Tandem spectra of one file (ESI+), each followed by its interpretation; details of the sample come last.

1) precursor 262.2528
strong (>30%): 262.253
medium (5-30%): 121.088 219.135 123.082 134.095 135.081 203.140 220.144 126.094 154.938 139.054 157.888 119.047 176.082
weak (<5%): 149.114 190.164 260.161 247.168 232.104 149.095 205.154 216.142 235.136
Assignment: Ion formula probably C18H32N+. A better scan would help confirm this. RT = 411 s

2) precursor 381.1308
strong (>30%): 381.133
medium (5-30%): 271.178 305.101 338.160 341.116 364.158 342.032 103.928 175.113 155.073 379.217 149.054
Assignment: Ion formula probably C20H22NaO6+. A better scan would help confirm this. RT = 415 s

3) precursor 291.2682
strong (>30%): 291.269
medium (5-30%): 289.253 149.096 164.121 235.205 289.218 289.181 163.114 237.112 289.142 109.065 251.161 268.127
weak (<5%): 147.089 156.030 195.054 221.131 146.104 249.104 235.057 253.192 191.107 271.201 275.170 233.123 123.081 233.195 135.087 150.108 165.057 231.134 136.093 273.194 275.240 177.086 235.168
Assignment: Ion formula probably C20H35O+. RT = 416 s

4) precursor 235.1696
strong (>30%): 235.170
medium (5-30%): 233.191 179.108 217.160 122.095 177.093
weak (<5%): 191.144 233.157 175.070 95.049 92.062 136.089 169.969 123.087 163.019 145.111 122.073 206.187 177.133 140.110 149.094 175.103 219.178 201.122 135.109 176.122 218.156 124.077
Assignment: Likely formula C15H22O2 ([M+H]+, ion C15H23O2+). RT = 417 s

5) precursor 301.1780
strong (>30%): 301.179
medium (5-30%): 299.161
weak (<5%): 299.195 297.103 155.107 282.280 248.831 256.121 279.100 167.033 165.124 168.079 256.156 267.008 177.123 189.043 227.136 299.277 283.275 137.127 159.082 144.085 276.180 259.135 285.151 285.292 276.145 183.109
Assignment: Ion formula probably C19H25O3+. A better scan would help confirm this. RT = 424 s

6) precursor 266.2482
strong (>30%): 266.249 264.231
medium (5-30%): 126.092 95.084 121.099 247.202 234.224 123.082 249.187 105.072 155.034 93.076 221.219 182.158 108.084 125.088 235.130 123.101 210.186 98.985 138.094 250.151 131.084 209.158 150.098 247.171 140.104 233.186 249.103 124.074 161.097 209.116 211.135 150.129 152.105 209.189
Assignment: Ion formula probably C17H32NO+. RT = 428 s

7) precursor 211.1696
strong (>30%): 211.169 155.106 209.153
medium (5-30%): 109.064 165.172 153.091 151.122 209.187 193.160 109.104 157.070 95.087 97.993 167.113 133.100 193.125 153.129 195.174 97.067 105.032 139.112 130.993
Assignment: Likely formula C13H22O2 ([M+H]+, ion C13H23O2+). RT = 431 s

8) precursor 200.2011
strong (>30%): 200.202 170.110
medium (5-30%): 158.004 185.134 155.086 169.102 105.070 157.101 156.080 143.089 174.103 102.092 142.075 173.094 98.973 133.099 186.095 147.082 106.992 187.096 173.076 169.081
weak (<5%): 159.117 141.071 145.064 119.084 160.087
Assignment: Ion formula probably C12H26NO+. A better scan would help confirm this. Some main peaks are unassigned, so the spectrum may be mixed. RT = 435 s

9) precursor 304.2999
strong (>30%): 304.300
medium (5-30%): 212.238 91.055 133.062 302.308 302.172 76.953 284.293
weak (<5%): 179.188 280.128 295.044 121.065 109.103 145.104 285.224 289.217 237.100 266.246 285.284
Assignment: Ion formula C21H38N+; adduct and structure open. RT = 441 s

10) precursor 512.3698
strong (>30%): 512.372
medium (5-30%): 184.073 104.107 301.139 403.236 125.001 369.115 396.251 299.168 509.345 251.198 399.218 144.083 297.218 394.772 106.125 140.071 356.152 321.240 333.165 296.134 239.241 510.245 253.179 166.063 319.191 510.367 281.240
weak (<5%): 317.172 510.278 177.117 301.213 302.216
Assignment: Ion formula probably C25H55NO7P+. RT = 445 s

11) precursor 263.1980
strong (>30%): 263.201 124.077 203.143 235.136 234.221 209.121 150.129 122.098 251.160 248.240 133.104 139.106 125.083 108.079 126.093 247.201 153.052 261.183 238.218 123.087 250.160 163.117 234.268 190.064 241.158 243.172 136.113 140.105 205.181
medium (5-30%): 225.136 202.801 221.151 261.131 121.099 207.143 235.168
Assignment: Losses from the precursor: C2H4 to 235.168, C3H6 to 221.151. No formula scored well. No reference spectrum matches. RT = 447 s

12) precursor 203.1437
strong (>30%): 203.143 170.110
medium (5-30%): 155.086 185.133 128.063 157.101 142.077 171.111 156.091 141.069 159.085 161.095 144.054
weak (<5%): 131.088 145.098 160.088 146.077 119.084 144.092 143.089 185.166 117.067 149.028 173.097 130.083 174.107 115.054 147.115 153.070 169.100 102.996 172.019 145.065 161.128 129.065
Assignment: Losses from the precursor: H2O to 185.133, C2H6O to 157.101. Tentative formulas, best first: C14H19O+ 0.94. Under C14H19O+: main product ions: 185.133 C14H17+, 173.097 C12H13O+, 157.101 C12H13+, 155.086 C12H11+, 145.065 C10H9O+, 141.069 C11H9+, 115.054 C9H7+. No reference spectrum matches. RT = 449 s

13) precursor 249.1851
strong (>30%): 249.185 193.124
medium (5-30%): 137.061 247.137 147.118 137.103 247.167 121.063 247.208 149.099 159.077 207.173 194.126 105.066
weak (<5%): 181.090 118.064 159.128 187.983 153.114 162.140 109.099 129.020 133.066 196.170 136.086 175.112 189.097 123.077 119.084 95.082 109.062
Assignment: Likely formula C16H24O2 ([M+H]+, ion C16H25O2+). RT = 451 s

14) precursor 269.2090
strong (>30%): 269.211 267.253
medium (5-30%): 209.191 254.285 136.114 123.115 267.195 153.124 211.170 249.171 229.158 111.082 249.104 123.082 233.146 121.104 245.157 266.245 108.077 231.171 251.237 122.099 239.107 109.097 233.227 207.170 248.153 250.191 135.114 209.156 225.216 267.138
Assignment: Ion formula probably C16H29O3+. The call may need more than this one scan. RT = 451 s

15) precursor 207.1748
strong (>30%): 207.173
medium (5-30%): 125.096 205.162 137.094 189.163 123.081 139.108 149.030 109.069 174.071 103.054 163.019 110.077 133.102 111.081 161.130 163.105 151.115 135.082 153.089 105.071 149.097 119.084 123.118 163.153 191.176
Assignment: Likely formula C14H22O ([M+H]+, ion C14H23O+). RT = 454 s

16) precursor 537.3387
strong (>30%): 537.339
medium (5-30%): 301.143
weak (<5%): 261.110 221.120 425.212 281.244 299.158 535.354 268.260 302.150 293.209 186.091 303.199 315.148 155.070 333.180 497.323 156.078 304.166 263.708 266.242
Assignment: Ion formula probably C28H50NaO8+. This ion alone may not settle the call. RT = 455 s

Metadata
Organism: Tunicata
Acquired on: Bruker Maxis qTOF
Preparation in this study: Tunicate extracts analysed on a Bruker Maxis qTOF mass spectrometer.
Study design: Extracts of South African tunicates were profiled by LC-MS/MS for molecular networking. The runs are individual collected specimens with no designed comparison.
Sample: method: Bruker Maxis qTOF; material: tunicate extract; setting: South Africa marine collection
Data set: South African Tunicate Collection
Repository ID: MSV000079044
